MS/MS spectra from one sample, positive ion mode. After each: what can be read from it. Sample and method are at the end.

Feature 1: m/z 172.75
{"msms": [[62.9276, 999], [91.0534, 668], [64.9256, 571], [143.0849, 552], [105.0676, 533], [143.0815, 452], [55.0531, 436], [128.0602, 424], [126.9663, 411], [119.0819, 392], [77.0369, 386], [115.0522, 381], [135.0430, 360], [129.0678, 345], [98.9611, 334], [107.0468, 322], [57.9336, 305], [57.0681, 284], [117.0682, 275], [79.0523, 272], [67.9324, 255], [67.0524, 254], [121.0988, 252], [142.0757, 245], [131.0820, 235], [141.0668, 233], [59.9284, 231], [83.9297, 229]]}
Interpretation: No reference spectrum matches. No formula scored well. tR 1870 s.

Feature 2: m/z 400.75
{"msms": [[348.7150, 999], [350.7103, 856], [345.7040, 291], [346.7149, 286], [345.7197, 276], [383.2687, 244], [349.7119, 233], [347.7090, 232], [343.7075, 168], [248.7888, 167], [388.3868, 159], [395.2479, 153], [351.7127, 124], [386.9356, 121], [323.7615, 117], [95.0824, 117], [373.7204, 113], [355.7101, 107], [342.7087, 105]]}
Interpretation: Reads as inorganic or metal-containing ion. (p = 0.80). tR 1870 s.

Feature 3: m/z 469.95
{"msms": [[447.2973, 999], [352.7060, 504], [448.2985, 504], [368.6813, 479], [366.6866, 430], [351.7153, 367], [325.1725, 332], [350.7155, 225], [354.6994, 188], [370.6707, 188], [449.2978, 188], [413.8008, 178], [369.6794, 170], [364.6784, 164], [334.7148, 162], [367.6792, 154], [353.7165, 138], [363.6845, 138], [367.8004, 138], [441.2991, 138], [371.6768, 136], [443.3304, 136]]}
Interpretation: Reads as inorganic or metal-containing ion. (p = 0.80). tR 1870 s.

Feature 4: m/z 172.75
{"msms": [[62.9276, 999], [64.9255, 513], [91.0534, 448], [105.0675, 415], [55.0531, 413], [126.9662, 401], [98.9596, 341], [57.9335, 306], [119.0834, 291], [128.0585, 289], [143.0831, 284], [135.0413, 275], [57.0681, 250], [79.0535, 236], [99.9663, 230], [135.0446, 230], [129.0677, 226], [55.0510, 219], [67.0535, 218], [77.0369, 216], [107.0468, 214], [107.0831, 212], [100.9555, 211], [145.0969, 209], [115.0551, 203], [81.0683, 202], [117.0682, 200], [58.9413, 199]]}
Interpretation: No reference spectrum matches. No formula scored well. tR 1871 s.

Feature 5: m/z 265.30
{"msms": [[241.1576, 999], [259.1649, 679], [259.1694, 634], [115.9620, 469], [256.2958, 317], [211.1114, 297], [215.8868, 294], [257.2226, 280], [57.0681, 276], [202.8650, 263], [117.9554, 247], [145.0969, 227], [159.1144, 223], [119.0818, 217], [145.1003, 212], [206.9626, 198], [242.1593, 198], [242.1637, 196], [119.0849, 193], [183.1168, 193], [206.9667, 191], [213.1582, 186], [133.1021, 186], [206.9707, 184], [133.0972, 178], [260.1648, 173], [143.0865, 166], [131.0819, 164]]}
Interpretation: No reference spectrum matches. No formula scored well. tR 1871 s.

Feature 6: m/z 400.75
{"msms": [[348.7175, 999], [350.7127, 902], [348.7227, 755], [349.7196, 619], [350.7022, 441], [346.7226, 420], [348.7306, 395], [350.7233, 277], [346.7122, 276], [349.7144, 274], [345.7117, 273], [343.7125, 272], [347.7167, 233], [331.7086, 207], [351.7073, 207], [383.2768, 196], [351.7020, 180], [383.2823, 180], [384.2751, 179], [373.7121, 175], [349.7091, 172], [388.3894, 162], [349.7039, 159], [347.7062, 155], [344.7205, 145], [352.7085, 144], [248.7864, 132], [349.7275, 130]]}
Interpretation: Reads as inorganic or metal-containing ion. (p = 0.80). tR 1871 s.

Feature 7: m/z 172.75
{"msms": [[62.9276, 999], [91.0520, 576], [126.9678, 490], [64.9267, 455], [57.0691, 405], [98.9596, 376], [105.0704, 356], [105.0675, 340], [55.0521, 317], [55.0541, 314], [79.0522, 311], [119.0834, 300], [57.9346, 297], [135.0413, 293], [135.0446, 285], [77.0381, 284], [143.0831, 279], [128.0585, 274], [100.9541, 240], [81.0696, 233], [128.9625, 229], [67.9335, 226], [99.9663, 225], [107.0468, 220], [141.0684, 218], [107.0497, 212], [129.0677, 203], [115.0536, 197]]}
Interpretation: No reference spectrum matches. No formula scored well. tR 1871 s.

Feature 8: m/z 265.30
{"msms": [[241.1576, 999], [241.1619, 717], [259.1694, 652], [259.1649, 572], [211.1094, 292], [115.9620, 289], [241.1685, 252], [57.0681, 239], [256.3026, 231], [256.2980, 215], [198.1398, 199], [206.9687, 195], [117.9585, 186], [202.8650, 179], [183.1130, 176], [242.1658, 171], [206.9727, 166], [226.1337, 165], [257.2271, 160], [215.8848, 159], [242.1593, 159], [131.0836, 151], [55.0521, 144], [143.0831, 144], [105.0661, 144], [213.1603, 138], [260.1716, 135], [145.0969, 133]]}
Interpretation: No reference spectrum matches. No formula scored well. tR 1872 s.

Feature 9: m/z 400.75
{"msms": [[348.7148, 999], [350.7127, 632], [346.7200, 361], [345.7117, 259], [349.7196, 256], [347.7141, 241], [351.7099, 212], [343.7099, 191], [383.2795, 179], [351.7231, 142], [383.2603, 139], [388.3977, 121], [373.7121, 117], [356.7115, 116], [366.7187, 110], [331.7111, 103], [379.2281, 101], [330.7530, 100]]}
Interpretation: Reads as inorganic or metal-containing ion. A better scan would help confirm this. (p = 0.78). tR 1872 s.

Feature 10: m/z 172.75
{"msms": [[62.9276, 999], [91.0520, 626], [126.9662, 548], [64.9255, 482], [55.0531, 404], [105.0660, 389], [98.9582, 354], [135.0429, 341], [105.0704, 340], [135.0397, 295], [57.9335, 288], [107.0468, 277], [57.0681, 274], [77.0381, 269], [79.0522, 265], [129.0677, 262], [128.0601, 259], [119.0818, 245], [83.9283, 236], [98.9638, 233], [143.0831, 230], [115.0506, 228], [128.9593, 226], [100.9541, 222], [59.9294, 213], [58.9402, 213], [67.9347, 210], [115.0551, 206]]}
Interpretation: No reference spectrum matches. No formula scored well. tR 1872 s.

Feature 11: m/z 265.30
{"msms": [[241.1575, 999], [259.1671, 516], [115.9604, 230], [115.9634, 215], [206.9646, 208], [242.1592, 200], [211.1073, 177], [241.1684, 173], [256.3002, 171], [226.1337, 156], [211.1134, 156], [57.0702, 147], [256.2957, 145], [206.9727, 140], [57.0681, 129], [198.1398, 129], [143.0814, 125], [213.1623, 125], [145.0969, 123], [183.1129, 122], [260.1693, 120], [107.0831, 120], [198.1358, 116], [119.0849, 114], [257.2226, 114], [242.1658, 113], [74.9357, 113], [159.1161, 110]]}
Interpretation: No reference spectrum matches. No formula scored well. Fragments with one fitting formula: 57.0702 C4H9+. tR 1872 s.

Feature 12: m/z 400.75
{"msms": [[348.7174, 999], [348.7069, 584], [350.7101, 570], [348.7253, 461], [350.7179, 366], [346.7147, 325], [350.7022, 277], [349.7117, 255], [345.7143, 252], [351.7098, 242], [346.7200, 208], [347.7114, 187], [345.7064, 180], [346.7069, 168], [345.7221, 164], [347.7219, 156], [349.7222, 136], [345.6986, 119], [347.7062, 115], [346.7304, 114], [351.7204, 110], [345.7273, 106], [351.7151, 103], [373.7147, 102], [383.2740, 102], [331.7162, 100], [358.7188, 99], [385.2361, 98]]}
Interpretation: Reads as inorganic or metal-containing ion. A better scan would help confirm this. (p = 0.78). tR 1872 s.

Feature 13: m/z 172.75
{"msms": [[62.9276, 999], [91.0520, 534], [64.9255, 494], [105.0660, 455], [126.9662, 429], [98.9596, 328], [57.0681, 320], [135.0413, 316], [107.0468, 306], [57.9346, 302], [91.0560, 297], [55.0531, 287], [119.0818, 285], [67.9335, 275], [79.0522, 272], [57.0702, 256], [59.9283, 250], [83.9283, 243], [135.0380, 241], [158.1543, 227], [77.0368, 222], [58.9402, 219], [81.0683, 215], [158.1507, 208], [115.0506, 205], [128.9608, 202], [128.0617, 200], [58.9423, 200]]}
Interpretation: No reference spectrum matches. No formula scored well. tR 1873 s.

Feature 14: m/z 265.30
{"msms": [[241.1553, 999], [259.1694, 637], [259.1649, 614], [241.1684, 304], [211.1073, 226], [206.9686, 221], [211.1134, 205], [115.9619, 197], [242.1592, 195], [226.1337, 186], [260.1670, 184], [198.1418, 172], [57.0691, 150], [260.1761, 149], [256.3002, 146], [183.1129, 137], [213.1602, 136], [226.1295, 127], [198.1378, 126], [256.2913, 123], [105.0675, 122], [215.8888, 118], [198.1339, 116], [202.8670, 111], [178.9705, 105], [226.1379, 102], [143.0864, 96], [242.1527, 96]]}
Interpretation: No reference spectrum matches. No formula scored well. tR 1873 s.

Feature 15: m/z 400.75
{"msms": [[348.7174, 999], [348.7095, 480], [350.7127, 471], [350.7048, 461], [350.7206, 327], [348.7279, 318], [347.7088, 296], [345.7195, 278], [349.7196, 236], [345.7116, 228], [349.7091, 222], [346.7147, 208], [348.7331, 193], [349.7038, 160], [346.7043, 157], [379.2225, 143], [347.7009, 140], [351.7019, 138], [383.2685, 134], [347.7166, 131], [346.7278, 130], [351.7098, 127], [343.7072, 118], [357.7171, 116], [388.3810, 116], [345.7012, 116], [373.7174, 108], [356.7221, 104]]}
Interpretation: Reads as inorganic or metal-containing ion. (p = 0.80). tR 1873 s.

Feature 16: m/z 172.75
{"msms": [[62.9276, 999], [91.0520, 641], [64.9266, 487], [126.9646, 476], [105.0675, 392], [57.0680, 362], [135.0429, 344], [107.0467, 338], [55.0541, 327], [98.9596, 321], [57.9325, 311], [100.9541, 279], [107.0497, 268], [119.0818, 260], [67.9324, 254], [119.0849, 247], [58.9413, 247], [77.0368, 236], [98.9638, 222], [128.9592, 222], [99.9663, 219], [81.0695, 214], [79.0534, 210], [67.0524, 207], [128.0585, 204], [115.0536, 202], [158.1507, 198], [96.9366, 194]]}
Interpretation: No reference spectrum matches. No formula scored well. tR 1874 s.

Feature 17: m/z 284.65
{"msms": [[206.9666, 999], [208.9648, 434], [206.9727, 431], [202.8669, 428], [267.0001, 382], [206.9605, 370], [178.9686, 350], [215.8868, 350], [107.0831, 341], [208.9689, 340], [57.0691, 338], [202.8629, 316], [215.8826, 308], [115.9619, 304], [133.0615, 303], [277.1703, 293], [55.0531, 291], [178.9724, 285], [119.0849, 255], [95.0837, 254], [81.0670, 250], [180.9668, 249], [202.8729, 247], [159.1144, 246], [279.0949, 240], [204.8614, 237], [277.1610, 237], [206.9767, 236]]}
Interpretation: Reads as inorganic or metal-containing ion. (p = 0.65). tR 1874 s.

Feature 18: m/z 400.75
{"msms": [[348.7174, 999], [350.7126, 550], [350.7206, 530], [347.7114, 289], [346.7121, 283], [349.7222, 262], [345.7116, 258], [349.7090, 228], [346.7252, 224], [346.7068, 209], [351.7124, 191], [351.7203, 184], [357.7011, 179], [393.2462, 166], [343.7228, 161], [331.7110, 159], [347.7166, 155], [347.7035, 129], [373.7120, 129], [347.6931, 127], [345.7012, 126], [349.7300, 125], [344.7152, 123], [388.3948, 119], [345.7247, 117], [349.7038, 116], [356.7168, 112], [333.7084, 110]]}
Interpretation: Reads as inorganic or metal-containing ion. (p = 0.65). tR 1874 s.

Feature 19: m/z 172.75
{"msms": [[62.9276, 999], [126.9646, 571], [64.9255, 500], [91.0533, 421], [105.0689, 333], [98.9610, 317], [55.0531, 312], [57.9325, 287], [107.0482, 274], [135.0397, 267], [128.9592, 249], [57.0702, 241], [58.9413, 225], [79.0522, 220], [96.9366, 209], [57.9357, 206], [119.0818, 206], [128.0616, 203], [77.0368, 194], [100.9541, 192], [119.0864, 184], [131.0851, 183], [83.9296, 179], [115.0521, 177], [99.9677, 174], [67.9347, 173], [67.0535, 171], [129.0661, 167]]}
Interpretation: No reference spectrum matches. No formula scored well. tR 1874 s.

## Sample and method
Source given for the study: Water
Preparation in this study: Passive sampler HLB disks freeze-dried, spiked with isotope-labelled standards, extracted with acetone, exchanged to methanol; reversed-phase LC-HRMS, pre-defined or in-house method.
Method: in-house method, reversed-phase LC-HRMS
Material: drinking water passive sampler extract
Repository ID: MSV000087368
